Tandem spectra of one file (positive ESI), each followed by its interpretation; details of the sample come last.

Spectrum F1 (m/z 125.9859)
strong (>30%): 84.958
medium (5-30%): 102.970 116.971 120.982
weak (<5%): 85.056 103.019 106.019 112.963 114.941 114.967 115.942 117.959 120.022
Reads as calcium adduct ion (CaC3H4NO2+). Observed at 14.9 min.

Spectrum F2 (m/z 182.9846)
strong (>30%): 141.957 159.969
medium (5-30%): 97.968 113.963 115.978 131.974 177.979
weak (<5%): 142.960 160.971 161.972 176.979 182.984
Likely inorganic or metal-containing ion. Observed at 14.9 min.

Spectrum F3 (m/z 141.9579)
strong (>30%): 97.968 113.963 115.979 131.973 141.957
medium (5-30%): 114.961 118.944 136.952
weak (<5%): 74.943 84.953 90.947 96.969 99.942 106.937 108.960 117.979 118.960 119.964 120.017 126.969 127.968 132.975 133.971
Likely inorganic or metal-containing ion. Observed at 14.9 min.

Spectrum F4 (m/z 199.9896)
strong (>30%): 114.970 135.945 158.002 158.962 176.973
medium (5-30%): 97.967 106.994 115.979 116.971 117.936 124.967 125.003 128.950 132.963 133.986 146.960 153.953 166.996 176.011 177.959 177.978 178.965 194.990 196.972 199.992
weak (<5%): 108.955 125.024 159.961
Likely inorganic or metal-containing ion. Observed at 14.9 min.

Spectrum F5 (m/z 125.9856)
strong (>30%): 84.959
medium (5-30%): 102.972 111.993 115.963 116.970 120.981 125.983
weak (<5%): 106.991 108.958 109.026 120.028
Likely inorganic or metal-containing ion. Observed at 14.9 min.

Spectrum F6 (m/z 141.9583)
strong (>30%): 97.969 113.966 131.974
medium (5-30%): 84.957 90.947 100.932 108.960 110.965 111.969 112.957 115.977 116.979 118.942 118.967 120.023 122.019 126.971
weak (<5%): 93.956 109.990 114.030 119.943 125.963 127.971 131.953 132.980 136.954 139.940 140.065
Likely inorganic or metal-containing ion. Observed at 15.0 min.

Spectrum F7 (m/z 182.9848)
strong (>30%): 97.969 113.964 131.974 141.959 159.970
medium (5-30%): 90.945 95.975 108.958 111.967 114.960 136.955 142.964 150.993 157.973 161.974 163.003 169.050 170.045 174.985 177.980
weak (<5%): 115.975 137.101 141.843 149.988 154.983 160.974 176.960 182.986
Likely inorganic or metal-containing ion. Observed at 15.0 min.

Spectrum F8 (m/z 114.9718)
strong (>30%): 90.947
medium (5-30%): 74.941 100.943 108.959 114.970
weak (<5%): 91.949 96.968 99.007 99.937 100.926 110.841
Likely inorganic or metal-containing ion. Observed at 15.0 min.

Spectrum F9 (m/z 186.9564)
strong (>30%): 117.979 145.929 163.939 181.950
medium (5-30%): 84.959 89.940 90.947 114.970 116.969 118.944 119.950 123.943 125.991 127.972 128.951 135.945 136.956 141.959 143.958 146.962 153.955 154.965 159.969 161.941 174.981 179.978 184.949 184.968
Likely inorganic or metal-containing ion. Observed at 15.0 min.

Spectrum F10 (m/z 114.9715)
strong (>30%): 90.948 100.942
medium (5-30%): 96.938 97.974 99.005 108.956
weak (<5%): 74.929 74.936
Likely inorganic or metal-containing ion. Observed at 15.0 min.

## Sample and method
Sample origin: Citrus sinensis
MS platform: maXis 4G
Preparation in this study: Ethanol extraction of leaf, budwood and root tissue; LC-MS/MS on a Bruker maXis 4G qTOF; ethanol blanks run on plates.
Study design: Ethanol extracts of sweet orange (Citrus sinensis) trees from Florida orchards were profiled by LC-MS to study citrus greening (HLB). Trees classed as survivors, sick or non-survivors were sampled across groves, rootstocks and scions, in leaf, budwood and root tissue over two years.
Strain: Ruby Red scion
Material: Budwood
Setting: orchard grove
Disease rating: 3
Genotype: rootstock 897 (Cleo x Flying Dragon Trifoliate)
Health: Non-Survivor
Extract: ethanol
Title: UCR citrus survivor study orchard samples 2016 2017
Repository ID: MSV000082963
